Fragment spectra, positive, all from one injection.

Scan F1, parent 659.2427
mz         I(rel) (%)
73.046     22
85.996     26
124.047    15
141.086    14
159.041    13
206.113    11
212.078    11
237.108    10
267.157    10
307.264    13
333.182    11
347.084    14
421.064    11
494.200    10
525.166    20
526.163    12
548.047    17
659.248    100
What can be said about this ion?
Formula: undetermined. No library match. Elutes at 2.8 min.

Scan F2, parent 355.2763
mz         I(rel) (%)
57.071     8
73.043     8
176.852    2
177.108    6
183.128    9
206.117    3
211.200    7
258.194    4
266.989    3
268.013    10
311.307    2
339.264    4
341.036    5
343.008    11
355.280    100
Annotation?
Reads as siloxane background ion. This scan alone may not settle the call. Elutes at 2.8 min.

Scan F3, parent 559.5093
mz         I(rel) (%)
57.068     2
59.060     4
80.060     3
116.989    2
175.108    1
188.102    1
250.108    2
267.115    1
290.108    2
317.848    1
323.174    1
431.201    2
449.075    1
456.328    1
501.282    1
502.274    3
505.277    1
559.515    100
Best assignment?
Ion formula probably C34H68N2NaO2+. This ion alone may not settle the call. Elutes at 2.8 min.

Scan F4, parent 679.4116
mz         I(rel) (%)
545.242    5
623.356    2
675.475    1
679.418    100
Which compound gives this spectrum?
Ion formula probably C39H60NaO8+. This ion alone may not settle the call. Elutes at 2.8 min.

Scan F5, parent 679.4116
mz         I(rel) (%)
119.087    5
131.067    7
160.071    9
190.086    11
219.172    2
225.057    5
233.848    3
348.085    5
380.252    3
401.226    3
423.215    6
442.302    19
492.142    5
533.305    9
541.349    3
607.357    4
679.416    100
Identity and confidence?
Ion formula probably C39H60NaO8+. This ion alone may not settle the call. Elutes at 2.8 min.

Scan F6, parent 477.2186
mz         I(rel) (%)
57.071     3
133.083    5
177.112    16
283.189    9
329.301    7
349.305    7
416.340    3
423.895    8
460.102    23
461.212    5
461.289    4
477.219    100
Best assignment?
Ion formula probably C27H34NaO6+. This scan alone may not settle the call. Elutes at 2.8 min.

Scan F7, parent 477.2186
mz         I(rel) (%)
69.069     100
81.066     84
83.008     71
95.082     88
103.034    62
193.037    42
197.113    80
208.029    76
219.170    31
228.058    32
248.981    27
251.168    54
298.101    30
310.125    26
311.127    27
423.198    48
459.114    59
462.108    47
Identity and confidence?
Ion C27H34NaO6+, likely [M+Na]+ of C27H34O6; structure open. Class: Benzene and substituted derivatives. This scan alone may not settle the call. Elutes at 2.8 min.
Possible structures for C27H34O6 [M+Na]+ (probability): CC(C)C(=O)OCC(C)(C)C(OC(=O)c1ccccc1C(=O)OCc1ccccc1)C(C)C, p=44% | CCCC(=O)OCC(C)(C)C(OC(=O)c1ccccc1C(=O)OCc1ccccc1)C(C)C, p=7% | none of these, p=49%

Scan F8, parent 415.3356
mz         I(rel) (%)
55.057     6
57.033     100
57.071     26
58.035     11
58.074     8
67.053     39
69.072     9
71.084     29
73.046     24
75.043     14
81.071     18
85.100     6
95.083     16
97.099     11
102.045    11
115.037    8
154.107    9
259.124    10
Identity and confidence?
Ion C24H47O5+, likely [M+H]+ of C24H46O5; structure open. Class: Glycerolipids. This scan alone may not settle the call. Elutes at 2.9 min.

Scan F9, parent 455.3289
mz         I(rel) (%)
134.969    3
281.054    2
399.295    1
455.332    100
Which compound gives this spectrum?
Ion formula probably C24H48NaO6+. This scan alone may not settle the call. Elutes at 2.9 min.

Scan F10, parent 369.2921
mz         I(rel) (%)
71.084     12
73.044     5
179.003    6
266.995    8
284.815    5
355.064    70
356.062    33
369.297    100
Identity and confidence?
Reads as siloxane background ion. This scan alone may not settle the call. Elutes at 2.9 min.

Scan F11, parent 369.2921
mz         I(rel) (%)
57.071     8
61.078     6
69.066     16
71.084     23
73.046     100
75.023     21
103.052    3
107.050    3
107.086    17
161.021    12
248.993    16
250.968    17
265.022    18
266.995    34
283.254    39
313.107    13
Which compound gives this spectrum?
Reads as siloxane background ion. This scan alone may not settle the call. Elutes at 2.9 min.

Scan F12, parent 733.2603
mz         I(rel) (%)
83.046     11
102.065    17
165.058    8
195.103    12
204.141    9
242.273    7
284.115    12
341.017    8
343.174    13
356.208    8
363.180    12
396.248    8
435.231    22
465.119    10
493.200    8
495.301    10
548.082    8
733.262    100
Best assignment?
Formula: undetermined. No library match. Elutes at 2.9 min.

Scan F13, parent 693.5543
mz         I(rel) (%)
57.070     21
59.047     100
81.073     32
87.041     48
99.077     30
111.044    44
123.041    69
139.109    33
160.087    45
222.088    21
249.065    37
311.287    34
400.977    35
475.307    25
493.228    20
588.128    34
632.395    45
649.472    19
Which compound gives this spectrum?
Low-mass fragments fit 59.047 C3H7O+, 57.070 C4H9+. Formula: undetermined. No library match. Elutes at 2.9 min.

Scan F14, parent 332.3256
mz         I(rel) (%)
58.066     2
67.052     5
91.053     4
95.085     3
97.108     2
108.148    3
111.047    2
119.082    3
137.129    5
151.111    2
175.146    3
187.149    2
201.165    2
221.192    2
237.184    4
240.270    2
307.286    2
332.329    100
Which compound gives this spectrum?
Low-mass fragments fit 95.085 C7H11+, 58.066 C3H8N+. Formula: undetermined. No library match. Elutes at 2.9 min.

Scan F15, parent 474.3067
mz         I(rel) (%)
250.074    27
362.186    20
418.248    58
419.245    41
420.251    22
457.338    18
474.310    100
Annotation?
Precursor loses C4H8 to 418.248. Ion formula probably C28H45NO3P+. This scan alone may not settle the call. Elutes at 3.0 min.
Possible structures for C28H44NO3P [M+H]+ (probability): CC(C)(C)c1ccc(OP(N)(=O)Oc2ccc(C(C)(C)C)cc2C(C)(C)C)c(C(C)(C)C)c1 (in silico), p=12% | none of these, p=88%

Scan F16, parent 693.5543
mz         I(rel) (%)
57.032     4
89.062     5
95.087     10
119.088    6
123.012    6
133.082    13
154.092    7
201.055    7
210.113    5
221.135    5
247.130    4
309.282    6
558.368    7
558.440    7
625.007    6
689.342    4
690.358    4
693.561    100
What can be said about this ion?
Low-mass fragments fit 95.087 C7H11+, 57.032 C3H5O+. Formula: undetermined. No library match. Elutes at 3.0 min.

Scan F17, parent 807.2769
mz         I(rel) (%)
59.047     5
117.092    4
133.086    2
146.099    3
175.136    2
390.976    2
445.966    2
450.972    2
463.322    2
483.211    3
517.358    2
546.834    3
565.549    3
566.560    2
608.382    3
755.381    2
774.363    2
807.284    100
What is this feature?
Low-mass fragments fit 117.092 C6H13O2+, 59.047 C3H7O+. Formula: undetermined. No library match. Elutes at 3.0 min.

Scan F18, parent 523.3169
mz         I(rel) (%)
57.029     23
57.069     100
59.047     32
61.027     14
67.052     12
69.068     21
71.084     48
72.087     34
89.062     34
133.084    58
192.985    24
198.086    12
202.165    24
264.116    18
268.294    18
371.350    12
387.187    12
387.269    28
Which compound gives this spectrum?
Low-mass fragments fit 71.084 C5H11+, 69.068 C5H9+, 61.027 C2H5O2+, 57.069 C4H9+. Formula: undetermined. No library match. Elutes at 3.0 min.

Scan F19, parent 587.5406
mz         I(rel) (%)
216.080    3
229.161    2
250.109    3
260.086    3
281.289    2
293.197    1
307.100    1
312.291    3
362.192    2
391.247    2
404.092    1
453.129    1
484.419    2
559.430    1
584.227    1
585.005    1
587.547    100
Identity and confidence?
Ion formula probably C36H72N2NaO2+. This ion alone may not settle the call. Elutes at 3.0 min.

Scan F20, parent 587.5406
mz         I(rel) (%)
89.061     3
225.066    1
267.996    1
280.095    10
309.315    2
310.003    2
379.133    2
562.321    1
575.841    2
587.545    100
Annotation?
Ion formula probably C36H72N2NaO2+. This ion alone may not settle the call. Elutes at 3.1 min.

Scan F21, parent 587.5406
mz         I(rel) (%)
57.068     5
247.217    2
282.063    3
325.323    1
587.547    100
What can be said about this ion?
[M+Na]+ of C36H72N2O2; a weak lead is N-[2-(hexadecanoylamino)ethyl]octadecanamide, CCCCCCCCCCCCCCCCCC(=O)NCCNC(=O)CCCCCCCCCCCCCCC or something close to it. This ion alone may not settle the call. Elutes at 3.2 min.

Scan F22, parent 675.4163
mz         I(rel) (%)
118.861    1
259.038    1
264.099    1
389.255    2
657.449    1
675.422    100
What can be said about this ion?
Ion C40H60NaO7+, likely [M+Na]+ of C40H60O7; structure open. This scan alone may not settle the call. Elutes at 3.2 min.

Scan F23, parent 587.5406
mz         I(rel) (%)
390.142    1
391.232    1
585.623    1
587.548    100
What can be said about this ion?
Ion formula C36H72N2NaO2+; adduct and structure open. This ion alone may not settle the call. Elutes at 3.2 min.

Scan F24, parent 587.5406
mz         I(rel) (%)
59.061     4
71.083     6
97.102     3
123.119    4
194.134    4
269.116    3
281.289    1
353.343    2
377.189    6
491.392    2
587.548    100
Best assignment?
Ion formula probably C36H72N2NaO2+. This ion alone may not settle the call. Elutes at 3.2 min.

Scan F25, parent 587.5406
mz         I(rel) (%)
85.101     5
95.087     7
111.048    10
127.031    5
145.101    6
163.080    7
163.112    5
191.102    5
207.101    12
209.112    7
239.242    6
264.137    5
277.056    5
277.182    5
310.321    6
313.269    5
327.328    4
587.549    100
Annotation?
Ion formula probably C36H72N2NaO2+. This ion alone may not settle the call. Elutes at 3.3 min.

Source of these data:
Sample origin: Antarctic bacteria
Mass spectrometer: Agilent QTOF
Run details: medium: IMA; treatment: sodium nitroprusside (SNP)
Title: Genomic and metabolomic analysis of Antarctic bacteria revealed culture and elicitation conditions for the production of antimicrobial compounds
